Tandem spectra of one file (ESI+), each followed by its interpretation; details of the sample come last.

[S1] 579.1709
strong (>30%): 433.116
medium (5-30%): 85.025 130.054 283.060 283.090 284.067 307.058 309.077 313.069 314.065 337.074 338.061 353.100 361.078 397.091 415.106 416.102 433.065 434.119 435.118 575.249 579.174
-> The ion is C27H31O14+. tR 2.3 min.

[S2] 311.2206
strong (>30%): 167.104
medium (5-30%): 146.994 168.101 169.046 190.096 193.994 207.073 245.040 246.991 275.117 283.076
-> Tentative composition C16H32NaO4+. A better scan would help confirm this. (p = 0.83). tR 2.2 min.
Peaks:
- 167.104 C8H16NaO2+
- 169.046 C6H10NaO4+

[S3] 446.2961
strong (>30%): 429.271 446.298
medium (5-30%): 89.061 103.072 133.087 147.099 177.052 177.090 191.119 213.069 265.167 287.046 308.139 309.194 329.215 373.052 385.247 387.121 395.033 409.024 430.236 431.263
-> The ion is C19H44NO10+. A better scan would help confirm this. tR 2.4 min.

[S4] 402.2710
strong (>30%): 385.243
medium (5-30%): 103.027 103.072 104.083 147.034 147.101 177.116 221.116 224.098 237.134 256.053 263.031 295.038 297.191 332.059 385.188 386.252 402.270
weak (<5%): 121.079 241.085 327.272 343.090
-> C17H40NO9+; most likely C17H36O9 as [M+NH4]+. No structure assigned. A better scan would help confirm this. (p = 0.92). tR 2.2 min.
Structure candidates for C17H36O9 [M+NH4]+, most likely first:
- 0.47 COCCOCCOCCOCCOCCOCCOCCOCCO
- 0.53 none of these
Peaks:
- 147.101 C7H15O3+
- 221.116 C13H17O3+
- 297.191 C13H29O7+
- 385.243 C17H37O9+ loss of NH3
- 402.270 C17H40NO9+ (precursor)

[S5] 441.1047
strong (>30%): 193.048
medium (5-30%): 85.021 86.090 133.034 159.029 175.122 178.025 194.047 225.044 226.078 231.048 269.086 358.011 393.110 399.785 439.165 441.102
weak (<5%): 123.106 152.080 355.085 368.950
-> Tentative composition C19H21O12+. A better scan would help confirm this. (p = 0.82). tR 2.0 min.
Peaks:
- 159.029 C6H7O5+
- 193.048 C10H9O4+
- 231.048 C9H11O7+
- 441.102 C19H21O12+ (precursor)

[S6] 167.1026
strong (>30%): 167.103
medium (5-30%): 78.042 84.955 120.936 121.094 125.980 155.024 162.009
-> Tentative composition C6H11N6+. A better scan would help confirm this. tR 2.0 min.

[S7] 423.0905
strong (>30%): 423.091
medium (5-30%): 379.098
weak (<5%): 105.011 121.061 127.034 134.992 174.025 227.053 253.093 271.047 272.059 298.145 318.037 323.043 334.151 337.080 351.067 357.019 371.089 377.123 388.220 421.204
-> Tentative composition C17H20NaO11+. A better scan would help confirm this. (p = 0.82). tR 2.5 min.
Peaks:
- 121.061 C6H10NaO+
- 134.992 C3H3O6+
- 379.098 C16H20NaO9+ loss of CO2
- 423.091 C17H20NaO11+ (precursor)

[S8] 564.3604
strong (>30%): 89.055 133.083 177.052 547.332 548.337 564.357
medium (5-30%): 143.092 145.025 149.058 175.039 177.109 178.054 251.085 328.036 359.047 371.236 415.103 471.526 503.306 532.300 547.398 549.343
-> Tentative composition C24H54NO13+. A better scan would help confirm this. tR 2.4 min.

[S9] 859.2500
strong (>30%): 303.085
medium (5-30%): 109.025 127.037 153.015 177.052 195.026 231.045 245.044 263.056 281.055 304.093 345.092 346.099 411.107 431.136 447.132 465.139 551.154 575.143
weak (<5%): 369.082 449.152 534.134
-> Tentative composition C37H47O23+. (p = 0.83). tR 2.4 min.
Peaks:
- 127.037 C6H7O3+
- 177.052 C10H9O3+
- 245.044 C13H9O5+
- 263.056 C13H11O6+
- 303.085 C16H15O6+
- 369.082 C16H17O10+
- 411.107 C22H19O8+
- 551.154 C22H31O16+

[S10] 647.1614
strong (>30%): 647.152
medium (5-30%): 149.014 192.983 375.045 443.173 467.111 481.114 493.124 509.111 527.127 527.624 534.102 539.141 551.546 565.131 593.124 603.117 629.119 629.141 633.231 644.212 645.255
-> Tentative composition C28H32NaO16+. A better scan would help confirm this. tR 2.0 min.

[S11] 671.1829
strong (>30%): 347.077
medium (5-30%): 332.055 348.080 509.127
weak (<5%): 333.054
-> C29H35O18+; most likely C29H34O18 as [M+H]+. No structure assigned. (p = 0.97). tR 2.2 min.
Structure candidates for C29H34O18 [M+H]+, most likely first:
- 0.08 COc1cc(-c2oc3cc(O)c(OC)c(O)c3c(=O)c2OC2OC(COC3OC(CO)C(O)C(O)C3O)C(O)C(O)C2O)ccc1O
- 0.03 Limocitrin 3-O-sophoroside, COc1cc(-c2oc3c(OC)c(O)cc(O)c3c(=O)c2OC2OC(CO)C(O)C(O)C2OC2OC(CO)C(O)C(O)C2O)ccc1O
- 0.03 COc1cc(-c2oc3c(OC)c(O)cc(O)c3c(=O)c2OC2OC(COC3OC(CO)C(O)C(O)C3O)C(O)C(O)C2O)ccc1O (in silico)
- 0.86 none of these
Peaks:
- 347.077 C17H15O8+
- 509.127 C23H25O13+

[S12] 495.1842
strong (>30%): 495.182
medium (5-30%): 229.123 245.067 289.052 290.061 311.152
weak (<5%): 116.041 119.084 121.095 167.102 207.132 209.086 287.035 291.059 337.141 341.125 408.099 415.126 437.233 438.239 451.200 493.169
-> Tentative composition C24H31O11+. A better scan would help confirm this. (p = 0.82). tR 2.2 min.
Peaks:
- 119.084 C9H11+
- 229.123 C15H17O2+
- 245.067 C10H13O7+
- 289.052 C11H13O9+
- 337.141 C21H21O4+
- 495.182 C24H31O11+ (precursor)

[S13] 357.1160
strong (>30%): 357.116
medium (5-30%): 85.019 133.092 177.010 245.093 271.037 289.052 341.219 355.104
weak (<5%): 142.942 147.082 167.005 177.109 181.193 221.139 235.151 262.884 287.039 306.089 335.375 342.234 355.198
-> Tentative composition C14H22NaO9+. This ion alone may not settle the call. tR 2.0 min.

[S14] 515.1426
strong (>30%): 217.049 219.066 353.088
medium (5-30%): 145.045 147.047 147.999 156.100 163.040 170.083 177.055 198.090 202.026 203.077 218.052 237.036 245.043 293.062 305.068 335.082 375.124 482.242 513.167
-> Tentative composition C22H27O14+. A better scan would help confirm this. (p = 0.89). tR 1.9 min.
Peaks:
- 163.040 C9H7O3+
- 177.055 C10H9O3+
- 217.049 C12H9O4+
- 219.066 C12H11O4+
- 237.036 C11H9O6+
- 245.043 C13H9O5+
- 305.068 C8H17O12+
- 335.082 C9H19O13+
- 375.124 C16H23O10+

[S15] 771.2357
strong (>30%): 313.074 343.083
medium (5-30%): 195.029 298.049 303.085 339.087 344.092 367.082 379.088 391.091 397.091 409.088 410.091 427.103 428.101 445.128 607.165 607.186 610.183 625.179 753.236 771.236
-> Tentatively 7-O-[alpha-rhamnosyl-(1->2)-glucosyl]isoscoparin, COc1cc(-c2cc(=O)c3c(O)c(C4OC(CO)C(O)C(O)C4O)c(OC4OC(CO)C(O)C(O)C4OC4OC(C)C(O)C(O)C4O)cc3o2)ccc1O or a related isomer (C34H42O20, [M+H]+). (p = 0.51). tR 2.2 min.
Structure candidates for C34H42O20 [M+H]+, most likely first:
- 0.21 7-O-[alpha-rhamnosyl-(1->2)-glucosyl]isoscoparin, COc1cc(-c2cc(=O)c3c(O)c(C4OC(CO)C(O)C(O)C4O)c(OC4OC(CO)C(O)C(O)C4OC4OC(C)C(O)C(O)C4O)cc3o2)ccc1O
- 0.05 COc1ccc(-c2cc(=O)c3c(O)c(C4OC(CO)C(O)C(O)C4O)c(OC4OC(COC5OC(C)C(O)C(O)C5O)C(O)C(O)C4O)cc3o2)cc1O
- 0.74 none of these
Peaks:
- 195.029 C9H7O5+
- 303.085 C16H15O6+
- 313.074 C10H17O11+
- 339.087 C19H15O6+
- 367.082 C20H15O7+
- 379.088 C14H19O12+
- 397.091 C21H17O8+
- 445.128 C19H25O12+
- 607.186 C25H35O17+
- 625.179 C28H33O16+
- 771.236 C34H43O20+ (precursor)

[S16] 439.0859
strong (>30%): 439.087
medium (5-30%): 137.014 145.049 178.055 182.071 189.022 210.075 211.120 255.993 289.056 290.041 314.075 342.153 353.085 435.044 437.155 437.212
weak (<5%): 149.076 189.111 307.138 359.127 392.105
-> The ion is C17H20NaO12+. This ion alone may not settle the call. tR 2.4 min.

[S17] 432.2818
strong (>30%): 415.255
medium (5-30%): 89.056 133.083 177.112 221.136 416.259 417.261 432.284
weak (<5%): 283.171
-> Tentative composition C18H42NO10+. This ion alone may not settle the call. (p = 0.87). tR 2.0 min.
Peaks:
- 177.112 C8H17O4+
- 221.136 C10H21O5+
- 283.171 C12H27O7+
- 415.255 C18H39O10+ loss of NH3
- 432.284 C18H42NO10+ (precursor)

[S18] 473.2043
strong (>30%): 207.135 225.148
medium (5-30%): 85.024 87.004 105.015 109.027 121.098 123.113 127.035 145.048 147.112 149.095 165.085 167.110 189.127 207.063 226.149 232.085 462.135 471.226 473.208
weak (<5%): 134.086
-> Tentative composition C22H33O11+. A better scan would help confirm this. tR 2.2 min.

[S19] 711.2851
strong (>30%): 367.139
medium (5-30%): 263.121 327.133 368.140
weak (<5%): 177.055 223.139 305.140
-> The ion is C32H48NaO16+. A better scan would help confirm this. (p = 0.96). tR 1.8 min.
Peaks:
- 177.055 C10H9O3+
- 305.140 C17H21O5+
- 367.139 C18H23O8+

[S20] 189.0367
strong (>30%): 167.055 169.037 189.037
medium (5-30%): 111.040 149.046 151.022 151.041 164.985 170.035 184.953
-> Likely siloxane background ion. (p = 0.95). tR 2.4 min.

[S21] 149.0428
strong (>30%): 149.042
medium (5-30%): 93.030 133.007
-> Tentative composition C4H6N4NaO+. A better scan would help confirm this. tR 2.4 min.

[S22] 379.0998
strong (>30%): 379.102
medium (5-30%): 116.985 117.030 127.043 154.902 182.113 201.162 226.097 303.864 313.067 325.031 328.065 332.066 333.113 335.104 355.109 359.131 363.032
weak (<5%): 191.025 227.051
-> Tentative composition C16H20NaO9+. This ion alone may not settle the call. tR 2.2 min.

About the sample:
Sample origin: Citrus sinensis
Mass spectrometer: maXis 4G
Extract: ethanol (100%)
Material: leaf
Project: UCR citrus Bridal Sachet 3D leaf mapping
